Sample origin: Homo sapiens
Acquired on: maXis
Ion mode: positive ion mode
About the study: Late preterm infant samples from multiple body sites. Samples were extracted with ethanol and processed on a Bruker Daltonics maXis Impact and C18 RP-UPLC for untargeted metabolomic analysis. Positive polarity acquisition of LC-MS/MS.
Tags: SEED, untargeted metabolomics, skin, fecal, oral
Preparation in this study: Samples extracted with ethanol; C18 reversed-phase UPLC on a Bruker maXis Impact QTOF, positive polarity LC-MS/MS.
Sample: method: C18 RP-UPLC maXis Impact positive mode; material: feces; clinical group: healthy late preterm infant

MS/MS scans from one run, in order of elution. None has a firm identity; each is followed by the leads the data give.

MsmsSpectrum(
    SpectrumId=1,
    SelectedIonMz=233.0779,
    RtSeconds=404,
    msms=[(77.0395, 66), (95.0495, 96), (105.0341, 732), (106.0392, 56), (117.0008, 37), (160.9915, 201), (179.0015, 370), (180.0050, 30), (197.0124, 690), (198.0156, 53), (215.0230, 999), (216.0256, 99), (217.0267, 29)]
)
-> Ion formula C11H14NaO4+; adduct and structure open. Another ion of the same compound would help confirm this. Much of the strong signal is not assigned to this ion.

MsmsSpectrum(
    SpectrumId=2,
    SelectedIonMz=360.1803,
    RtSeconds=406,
    msms=[(95.0495, 21), (105.0337, 999, "C7H5O+"), (106.0370, 73), (163.0753, 975, "C10H11O2+"), (164.0787, 93), (179.0015, 35), (197.0121, 71), (215.0224, 109)]
)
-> [M+NH4]+ of C20H22O5; best candidate, uncertain: Di(propylene glycol) dibenzoate, CC(COCC(C)OC(=O)c1ccccc1)OC(=O)c1ccccc1. Likely class: Benzene and substituted derivatives.
Chance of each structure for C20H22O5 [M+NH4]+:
  Di(propylene glycol) dibenzoate, CC(COCC(C)OC(=O)c1ccccc1)OC(=O)c1ccccc1 0.62
  2-(2-benzoyloxypropoxy)propyl benzoate, CC(COC(=O)c1ccccc1)OCC(C)OC(=O)c1ccccc1 0.14
  2-(1-benzoyloxypropan-2-yloxy)propyl benzoate, CC(COC(=O)c1ccccc1)OC(C)COC(=O)c1ccccc1 0.06
  3-(3-benzoyloxypropoxy)propyl benzoate, O=C(OCCCOCCCOC(=O)c1ccccc1)c1ccccc1 0.04
  not listed 0.14

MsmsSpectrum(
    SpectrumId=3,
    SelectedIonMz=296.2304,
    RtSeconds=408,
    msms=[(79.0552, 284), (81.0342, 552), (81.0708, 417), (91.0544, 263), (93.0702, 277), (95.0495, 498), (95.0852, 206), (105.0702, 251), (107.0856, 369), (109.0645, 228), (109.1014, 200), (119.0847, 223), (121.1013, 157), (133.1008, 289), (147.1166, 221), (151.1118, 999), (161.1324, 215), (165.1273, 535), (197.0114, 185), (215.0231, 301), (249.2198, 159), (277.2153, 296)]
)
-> A weak lead: FA 18:3;O, C18H30O3, [M+H]+. The selected precursor is its M+1 isotope peak.

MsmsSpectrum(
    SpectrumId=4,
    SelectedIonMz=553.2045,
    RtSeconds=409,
    msms=[(105.0340, 50, "C7H5O+"), (106.0511, 40), (149.0596, 42, "C9H9O2+"), (163.0755, 69, "C10H11O2+"), (233.0793, 19), (245.1388, 14, "C12H21O5+"), (291.1980, 13), (293.2131, 27), (333.0939, 223), (334.0971, 35), (335.1010, 25), (388.3018, 18), (399.1134, 30), (431.1681, 169), (432.1698, 30), (503.1318, 20), (537.3431, 15), (551.3227, 14), (553.2054, 999, "precursor")]
)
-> Likely formula C28H34O10 ([M+Na]+, ion C28H34NaO10+).
Chance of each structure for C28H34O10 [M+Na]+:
  bis[2-(2-benzoyloxyethoxy)ethyl] hexanedioate, O=C(CCCCC(=O)OCCOCCOC(=O)c1ccccc1)OCCOCCOC(=O)c1ccccc1 0.07
  O=C(CCC(=O)OCCOCCOC(=O)c1ccccc1)OCCCOCCCOC(=O)c1ccccc1 (in silico) 0.04
  not listed 0.89

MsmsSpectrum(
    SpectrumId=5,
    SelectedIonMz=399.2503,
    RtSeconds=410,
    msms=[(85.0294, 34), (105.0333, 573, "C7H5O+"), (163.0747, 999, "C10H11O2+"), (199.0721, 60, "C6H16O5P+"), (299.1600, 36), (379.3174, 51)]
)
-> [M+H]+ of C18H39O7P; best candidate, uncertain: Tri(butoxyethyl)phosphate, CCCCOCCOP(=O)(OCCOCCCC)OCCOCCCC. Likely class: Organic phosphoric acids and derivatives. A better scan would help confirm this.
Chance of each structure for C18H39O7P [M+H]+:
  Tri(butoxyethyl)phosphate, CCCCOCCOP(=O)(OCCOCCCC)OCCOCCCC 0.75
  tris[1-(2-methylpropoxy)ethyl] phosphate, CC(C)COC(C)OP(=O)(OC(C)OCC(C)C)OC(C)OCC(C)C 0.03
  tris[2-(2-methylpropoxy)ethyl] phosphate, CC(C)COCCOP(=O)(OCCOCC(C)C)OCCOCC(C)C 0.03
  not listed 0.19

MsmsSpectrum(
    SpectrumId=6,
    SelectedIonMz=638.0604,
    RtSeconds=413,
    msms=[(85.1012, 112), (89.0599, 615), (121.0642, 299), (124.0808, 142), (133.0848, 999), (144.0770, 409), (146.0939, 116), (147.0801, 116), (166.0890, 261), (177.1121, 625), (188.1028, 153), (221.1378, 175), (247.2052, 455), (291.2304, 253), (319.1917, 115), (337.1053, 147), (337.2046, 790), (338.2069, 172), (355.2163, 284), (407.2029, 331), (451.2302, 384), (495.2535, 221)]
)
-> Low-mass fragments fit 89.0599 C4H9O2+, 85.1012 C6H13+. Often a marker: 89.0599 (polyethylene glycol unit); isomers are possible.

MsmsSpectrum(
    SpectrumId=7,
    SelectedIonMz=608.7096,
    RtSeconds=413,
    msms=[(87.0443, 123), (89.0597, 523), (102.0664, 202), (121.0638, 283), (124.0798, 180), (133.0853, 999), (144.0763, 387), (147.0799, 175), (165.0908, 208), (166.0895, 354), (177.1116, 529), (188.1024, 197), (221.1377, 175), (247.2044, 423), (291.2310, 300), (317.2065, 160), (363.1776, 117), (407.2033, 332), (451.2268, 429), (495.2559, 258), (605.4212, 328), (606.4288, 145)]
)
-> Low-mass fragments fit 89.0597 C4H9O2+, 87.0443 C4H7O2+. Often a marker: 89.0597 (polyethylene glycol unit); isomers are possible.

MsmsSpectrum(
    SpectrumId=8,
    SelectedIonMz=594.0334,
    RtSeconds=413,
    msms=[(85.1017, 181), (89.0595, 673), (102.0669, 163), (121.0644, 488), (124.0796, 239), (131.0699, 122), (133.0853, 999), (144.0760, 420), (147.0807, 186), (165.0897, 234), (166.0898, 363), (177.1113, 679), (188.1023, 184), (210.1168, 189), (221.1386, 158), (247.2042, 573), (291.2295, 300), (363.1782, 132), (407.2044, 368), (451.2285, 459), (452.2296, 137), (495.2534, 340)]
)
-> Low-mass fragments fit 89.0595 C4H9O2+, 85.1017 C6H13+. Often a marker: 89.0595 (polyethylene glycol unit); isomers are possible.

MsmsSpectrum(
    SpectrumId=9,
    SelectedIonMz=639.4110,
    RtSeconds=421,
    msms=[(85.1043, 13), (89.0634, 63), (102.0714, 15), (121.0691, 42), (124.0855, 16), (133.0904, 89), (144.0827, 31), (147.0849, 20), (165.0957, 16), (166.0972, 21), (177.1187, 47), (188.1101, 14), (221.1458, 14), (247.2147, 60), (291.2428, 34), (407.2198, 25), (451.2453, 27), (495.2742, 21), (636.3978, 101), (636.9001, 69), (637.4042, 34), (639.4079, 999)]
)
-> Ion formula probably C33H60NaO10+. A better scan would help confirm this.

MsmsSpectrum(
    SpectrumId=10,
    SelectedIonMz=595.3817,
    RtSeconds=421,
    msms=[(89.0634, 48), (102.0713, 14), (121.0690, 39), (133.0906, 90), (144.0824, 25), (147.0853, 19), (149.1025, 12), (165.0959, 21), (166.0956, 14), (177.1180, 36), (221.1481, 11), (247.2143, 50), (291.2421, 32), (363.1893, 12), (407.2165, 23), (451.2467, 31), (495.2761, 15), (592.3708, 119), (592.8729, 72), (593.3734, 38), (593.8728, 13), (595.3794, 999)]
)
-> Ion formula probably C31H56NaO9+. A better scan would help confirm this.

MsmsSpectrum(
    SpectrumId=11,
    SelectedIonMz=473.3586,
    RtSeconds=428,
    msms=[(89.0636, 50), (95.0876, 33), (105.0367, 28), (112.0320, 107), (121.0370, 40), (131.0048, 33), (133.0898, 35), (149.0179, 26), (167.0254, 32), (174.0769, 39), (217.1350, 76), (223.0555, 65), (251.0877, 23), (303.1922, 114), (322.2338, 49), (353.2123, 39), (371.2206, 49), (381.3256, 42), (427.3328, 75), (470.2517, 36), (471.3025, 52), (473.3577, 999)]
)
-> Ion formula probably C30H49O4+. A better scan would help confirm this.

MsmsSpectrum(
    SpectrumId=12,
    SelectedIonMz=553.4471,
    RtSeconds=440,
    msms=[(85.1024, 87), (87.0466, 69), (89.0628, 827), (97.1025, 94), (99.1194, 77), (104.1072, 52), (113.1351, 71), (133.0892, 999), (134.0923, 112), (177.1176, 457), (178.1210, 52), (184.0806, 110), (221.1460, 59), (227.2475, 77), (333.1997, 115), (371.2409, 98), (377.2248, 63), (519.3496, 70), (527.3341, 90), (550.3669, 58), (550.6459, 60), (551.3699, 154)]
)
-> Low-mass fragments fit 104.1072 C5H14NO+, 85.1024 C6H13+.

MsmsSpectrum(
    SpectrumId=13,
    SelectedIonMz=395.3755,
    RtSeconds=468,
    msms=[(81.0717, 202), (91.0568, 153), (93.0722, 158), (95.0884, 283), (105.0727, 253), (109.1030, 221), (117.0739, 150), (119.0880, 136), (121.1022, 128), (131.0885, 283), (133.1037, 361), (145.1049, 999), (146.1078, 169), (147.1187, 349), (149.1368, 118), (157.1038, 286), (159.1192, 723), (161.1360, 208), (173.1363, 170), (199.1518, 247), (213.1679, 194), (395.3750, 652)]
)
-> Low-mass fragments fit 121.1022 C9H13+.

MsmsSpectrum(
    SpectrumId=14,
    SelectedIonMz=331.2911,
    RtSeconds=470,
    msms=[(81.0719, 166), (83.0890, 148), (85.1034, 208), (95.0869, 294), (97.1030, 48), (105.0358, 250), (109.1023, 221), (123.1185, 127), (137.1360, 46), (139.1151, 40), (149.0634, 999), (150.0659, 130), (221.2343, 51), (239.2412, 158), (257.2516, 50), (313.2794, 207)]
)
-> Mass differences fit H2O to 313.2794. Low-mass fragments fit 109.1023 C8H13+.

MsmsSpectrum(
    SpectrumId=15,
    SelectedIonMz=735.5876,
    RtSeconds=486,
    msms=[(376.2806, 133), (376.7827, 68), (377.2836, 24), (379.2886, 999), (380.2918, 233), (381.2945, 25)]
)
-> Tentative formulas, best first: C43H79N2O7+, score 0.10.

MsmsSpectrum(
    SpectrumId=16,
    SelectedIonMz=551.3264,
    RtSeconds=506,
    msms=[(331.2228, 39), (337.1142, 49), (338.1090, 28), (421.1866, 29), (449.2572, 51), (451.2756, 39), (477.2565, 147, "C29H34FN2O3+"), (478.2579, 41), (493.2469, 26, "C29H34FN2O4+"), (495.2606, 40, "C29H36FN2O4+"), (549.3048, 44), (549.3824, 31), (551.3275, 999, "precursor")]
)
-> Likely formula C33H43FN2O4 ([M+H]+, ion C33H44FN2O4+). A better scan would help confirm this.
Chance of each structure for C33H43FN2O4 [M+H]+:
  Cc1nc2c(cc(C3CCC(C)(C)CC3)n2C)c(-c2cc(F)c3c(c2C)CCCO3)c1C(OC(C)(C)C)C(=O)O 0.27
  not listed 0.73

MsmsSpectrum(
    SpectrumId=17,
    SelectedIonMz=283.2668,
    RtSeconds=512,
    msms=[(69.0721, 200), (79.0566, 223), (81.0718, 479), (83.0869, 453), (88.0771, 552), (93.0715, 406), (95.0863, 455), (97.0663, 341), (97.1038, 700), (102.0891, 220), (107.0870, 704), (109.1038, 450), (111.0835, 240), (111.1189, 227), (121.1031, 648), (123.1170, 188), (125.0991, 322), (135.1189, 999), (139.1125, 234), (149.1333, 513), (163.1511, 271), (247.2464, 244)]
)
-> Mass differences fit 2 H2O to 247.2464.

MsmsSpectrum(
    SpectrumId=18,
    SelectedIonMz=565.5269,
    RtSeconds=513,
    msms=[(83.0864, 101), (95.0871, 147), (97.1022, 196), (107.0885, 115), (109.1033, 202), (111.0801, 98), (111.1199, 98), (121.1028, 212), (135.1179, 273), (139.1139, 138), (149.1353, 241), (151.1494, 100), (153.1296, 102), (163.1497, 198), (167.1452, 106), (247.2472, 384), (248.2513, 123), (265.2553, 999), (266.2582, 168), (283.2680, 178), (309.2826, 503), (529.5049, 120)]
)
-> Mass differences fit 2 H2O to 529.5049. Low-mass fragments fit 135.1179 C10H15+, 97.1022 C7H13+, 83.0864 C6H11+.

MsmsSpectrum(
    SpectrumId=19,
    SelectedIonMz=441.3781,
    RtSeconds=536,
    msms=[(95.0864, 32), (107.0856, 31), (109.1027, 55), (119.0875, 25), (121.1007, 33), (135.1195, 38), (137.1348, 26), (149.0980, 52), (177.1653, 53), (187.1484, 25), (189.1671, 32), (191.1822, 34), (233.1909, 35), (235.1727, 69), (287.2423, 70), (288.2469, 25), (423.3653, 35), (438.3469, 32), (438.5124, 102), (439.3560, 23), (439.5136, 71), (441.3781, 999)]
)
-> Mass differences fit H2O to 423.3653. Low-mass fragments fit 121.1007 C9H13+, 107.0856 C8H11+, 95.0864 C7H11+.

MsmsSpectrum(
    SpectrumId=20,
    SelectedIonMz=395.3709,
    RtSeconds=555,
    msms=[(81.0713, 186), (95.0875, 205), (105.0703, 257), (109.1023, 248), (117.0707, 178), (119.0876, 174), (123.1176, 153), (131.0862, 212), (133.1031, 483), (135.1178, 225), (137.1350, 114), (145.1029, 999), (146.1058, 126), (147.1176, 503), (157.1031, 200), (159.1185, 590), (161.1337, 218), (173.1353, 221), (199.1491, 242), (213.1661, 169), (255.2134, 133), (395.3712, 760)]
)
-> Low-mass fragments fit 147.1176 C11H15+, 135.1178 C10H15+, 131.0862 C10H11+, 123.1176 C9H15+, 117.0707 C9H9+, 109.1023 C8H13+, 105.0703 C8H9+.

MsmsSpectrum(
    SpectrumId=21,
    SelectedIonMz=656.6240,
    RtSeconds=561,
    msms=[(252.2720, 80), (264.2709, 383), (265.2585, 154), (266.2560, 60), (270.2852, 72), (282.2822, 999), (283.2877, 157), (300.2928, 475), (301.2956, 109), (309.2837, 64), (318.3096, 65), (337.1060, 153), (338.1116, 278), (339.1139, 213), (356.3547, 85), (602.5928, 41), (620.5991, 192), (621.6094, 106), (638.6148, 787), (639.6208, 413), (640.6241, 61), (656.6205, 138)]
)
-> Mass differences fit H2O to 638.6148, 2 H2O to 620.5991.

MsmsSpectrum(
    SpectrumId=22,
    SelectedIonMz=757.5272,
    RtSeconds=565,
    msms=[(115.0766, 25), (157.1038, 22), (175.1352, 32), (184.0752, 272, "C12H10NO+"), (185.0782, 20), (186.1254, 39, "C11H17NNa+"), (215.1486, 21), (233.1774, 24), (331.2210, 19), (337.1110, 24), (389.2532, 36), (445.2400, 37, "C19H39N2NaO6P+"), (447.2957, 51), (505.3428, 30), (563.3841, 47), (619.4285, 18), (621.4281, 43), (679.4643, 33), (680.4847, 26), (737.5147, 19), (755.5252, 20), (757.5300, 999, "precursor")]
)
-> Ion formula probably C42H75N2NaO6P+. Another ion of the same compound would help confirm this.
